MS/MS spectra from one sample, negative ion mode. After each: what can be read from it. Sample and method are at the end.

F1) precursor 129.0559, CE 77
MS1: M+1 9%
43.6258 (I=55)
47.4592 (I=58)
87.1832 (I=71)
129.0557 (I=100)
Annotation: The ion is C6H9O3-. This scan alone may not settle the call. Retention time: 1.0 min.

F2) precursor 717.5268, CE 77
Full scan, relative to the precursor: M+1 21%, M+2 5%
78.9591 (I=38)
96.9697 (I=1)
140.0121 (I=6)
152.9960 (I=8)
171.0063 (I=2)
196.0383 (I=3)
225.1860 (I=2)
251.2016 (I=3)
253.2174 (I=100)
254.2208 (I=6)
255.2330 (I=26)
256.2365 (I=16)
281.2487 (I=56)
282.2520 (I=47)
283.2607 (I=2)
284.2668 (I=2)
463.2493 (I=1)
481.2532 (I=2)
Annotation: A weak lead: PE 34:1, C39H76NO8P, [M-H]-. What was isolated is the M+1 isotope of that ion. (p = 0.51). Retention time: 0.9 min.

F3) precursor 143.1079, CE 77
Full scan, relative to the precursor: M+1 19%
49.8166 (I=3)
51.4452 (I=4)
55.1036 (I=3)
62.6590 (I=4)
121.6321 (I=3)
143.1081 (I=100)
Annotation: The ion is C8H15O2-. This scan alone may not settle the call. Retention time: 0.9 min.

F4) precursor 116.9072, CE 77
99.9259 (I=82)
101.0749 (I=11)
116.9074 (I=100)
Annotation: The ion is CCl3-. This scan alone may not settle the call. Retention time: 0.9 min.

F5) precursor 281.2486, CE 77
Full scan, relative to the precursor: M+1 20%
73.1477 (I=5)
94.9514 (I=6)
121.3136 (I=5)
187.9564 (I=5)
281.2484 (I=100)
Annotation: The ion is C18H33O2-. This scan alone may not settle the call. Retention time: 1.0 min.

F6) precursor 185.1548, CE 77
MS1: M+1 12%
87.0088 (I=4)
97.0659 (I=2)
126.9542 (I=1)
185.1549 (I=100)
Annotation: Likely formula C11H22O2 ([M-H]-, ion C11H21O2-). Retention time: 0.8 min.

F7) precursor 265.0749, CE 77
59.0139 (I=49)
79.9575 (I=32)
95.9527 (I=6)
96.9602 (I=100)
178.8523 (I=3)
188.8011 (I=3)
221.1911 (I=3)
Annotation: Best ion formula, uncertain: C10H17O6S-. (p = 0.72). Retention time: 0.8 min.
Fragment ions: 96.9602 HO4S-; 59.0139 C2H3O2-

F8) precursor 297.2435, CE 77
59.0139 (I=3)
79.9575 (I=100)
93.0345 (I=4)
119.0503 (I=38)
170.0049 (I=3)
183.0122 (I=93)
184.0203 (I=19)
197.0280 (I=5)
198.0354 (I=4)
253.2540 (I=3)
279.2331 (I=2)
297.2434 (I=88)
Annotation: Likely formula C18H34O3 ([M-H]-, ion C18H33O3-). The spectrum may be mixed. Retention time: 0.8 min.

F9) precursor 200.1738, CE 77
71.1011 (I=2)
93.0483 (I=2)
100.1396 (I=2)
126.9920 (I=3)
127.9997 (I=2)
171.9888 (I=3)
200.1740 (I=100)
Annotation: The ion is C12H23O2-. What was isolated is the M+1 isotope of that ion. Retention time: 0.9 min.

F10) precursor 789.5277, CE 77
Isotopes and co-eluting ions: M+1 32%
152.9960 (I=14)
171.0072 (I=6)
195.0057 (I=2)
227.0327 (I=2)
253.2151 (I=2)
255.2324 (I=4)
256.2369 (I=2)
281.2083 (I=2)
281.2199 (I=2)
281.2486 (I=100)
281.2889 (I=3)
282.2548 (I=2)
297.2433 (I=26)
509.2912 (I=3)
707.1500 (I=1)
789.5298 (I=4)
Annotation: Likely formula C42H79O11P ([M-H]-, ion C42H78O11P-). Class: Glycerophospholipids. (p = 0.89). Retention time: 0.9 min.
Fragment ions: 789.5298 precursor; 297.2433 C18H33O3-; 281.2486 C18H33O2-; 255.2324 C16H31O2-; 171.0072 C3H8O6P-; 152.9960 C3H6O5P-

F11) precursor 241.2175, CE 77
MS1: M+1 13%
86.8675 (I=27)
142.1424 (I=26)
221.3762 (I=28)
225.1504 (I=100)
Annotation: The ion is C15H29O2-. Some main peaks are unassigned, so the spectrum may be mixed. Retention time: 0.8 min.

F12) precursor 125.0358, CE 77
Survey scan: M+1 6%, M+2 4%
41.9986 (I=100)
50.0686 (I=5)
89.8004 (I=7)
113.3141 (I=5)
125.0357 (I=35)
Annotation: The ion is C5H5N2O2-. This scan alone may not settle the call. (p = 0.97). Retention time: 1.0 min.
Ranked candidates for C5H6N2O2 [M-H]-: Thymine, Cc1cnc(O)nc1O (43%); 6-methyl-1H-pyrimidine-2,4-dione, Cc1cc(=O)[nH]c(=O)[nH]1 (5%); 2-methylimidazole-2-carboxylic acid, CC1(C(=O)O)N=CC=N1 (4%); not listed (48%)
Fragment ions: 125.0357 precursor; 41.9986 CNO-

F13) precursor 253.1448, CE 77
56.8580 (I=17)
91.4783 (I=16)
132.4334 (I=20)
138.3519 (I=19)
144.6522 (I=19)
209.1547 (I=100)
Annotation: Likely formula C14H22O4 ([M-H]-, ion C14H21O4-). This scan alone may not settle the call. (p = 0.75) The spectrum may be mixed. Retention time: 1.0 min.
Ranked candidates for C14H22O4 [M-H]-: C=C1C(=O)OC(CCCCCCCC)C1C(=O)O (32%); 4-methyl-2-octyl-5-oxo-2H-furan-3-carboxylic acid, CCCCCCCCC1OC(=O)C(C)=C1C(=O)O (3%); not listed (65%)
Fragment ions: 209.1547 C13H21O2-

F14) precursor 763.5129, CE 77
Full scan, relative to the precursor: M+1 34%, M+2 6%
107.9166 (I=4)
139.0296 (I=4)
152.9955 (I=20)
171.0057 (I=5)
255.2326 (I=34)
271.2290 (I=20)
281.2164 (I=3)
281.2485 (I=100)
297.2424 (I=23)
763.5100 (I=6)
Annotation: Best ion formula, uncertain: C40H76O11P-. Retention time: 1.0 min.
Fragment ions: 763.5100 precursor; 281.2485 C18H33O2-; 271.2290 C16H31O3-; 255.2326 C16H31O2-; 171.0057 C3H8O6P-; 152.9955 C3H6O5P-

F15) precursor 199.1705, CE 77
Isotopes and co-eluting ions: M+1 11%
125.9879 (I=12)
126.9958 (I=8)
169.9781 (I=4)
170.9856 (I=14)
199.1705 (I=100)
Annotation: The ion is C12H23O2-. Retention time: 0.8 min.

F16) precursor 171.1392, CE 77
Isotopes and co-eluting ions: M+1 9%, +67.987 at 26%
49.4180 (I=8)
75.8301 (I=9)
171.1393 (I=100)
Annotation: The ion is C10H19O2-. This scan alone may not settle the call. Retention time: 1.0 min.

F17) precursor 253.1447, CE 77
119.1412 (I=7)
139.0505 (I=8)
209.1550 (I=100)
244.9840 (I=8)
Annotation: Likely formula C14H22O4 ([M-H]-, ion C14H21O4-). (p = 0.79) The spectrum may be mixed. Retention time: 0.9 min.
Ranked candidates for C14H22O4 [M-H]-: C=C1C(=O)OC(CCCCCCCC)C1C(=O)O (36%); 4-methyl-2-octyl-5-oxo-2H-furan-3-carboxylic acid, CCCCCCCCC1OC(=O)C(C)=C1C(=O)O (4%); not listed (60%)
Fragment ions: 209.1550 C13H21O2-

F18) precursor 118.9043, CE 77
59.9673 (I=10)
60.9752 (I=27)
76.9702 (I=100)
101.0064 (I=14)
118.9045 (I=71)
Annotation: Reads as inorganic or metal-containing ion. (p = 0.80). Retention time: 0.9 min.

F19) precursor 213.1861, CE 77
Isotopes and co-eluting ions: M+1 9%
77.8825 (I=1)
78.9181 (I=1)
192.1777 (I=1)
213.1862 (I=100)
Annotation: The ion is C13H25O2-. Retention time: 0.8 min.

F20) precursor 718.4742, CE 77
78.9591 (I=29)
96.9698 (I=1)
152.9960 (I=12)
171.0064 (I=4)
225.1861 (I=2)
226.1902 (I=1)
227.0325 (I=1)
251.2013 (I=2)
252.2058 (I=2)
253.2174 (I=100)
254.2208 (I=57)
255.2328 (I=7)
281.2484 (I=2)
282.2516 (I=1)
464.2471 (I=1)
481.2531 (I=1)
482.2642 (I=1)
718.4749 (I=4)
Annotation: Best ion formula, uncertain: C38H70O10P-. Retention time: 0.8 min.

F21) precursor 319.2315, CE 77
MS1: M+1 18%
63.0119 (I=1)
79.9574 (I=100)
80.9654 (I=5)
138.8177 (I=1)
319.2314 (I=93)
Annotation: Likely formula C17H36O3S ([M-H]-, ion C17H35O3S-). This scan alone may not settle the call. (p = 0.90). Retention time: 0.8 min.
Fragment ions: 319.2314 precursor; 80.9654 HO3S-

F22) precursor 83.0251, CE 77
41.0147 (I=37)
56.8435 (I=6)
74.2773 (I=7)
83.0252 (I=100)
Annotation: Likely formula C3H4N2O ([M-H]-, ion C3H3N2O-). This scan alone may not settle the call. (p = 0.73) The spectrum may be mixed. Retention time: 0.9 min.
Ranked candidates for C3H4N2O [M-H]-: 1,3-Dihydroimidazol-2-one, O=c1[nH]cc[nH]1 (26%); Cyanoacetamide, N#CCC(N)=O (4%); not listed (70%)

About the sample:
Sample origin: Escherichia coli
Acquired on: Thermo Orbitrap Exploris 240
Time: 0 h
Strain: clinical isolate
Dose: 4x MIC
Material: bacterial cell pellet
Data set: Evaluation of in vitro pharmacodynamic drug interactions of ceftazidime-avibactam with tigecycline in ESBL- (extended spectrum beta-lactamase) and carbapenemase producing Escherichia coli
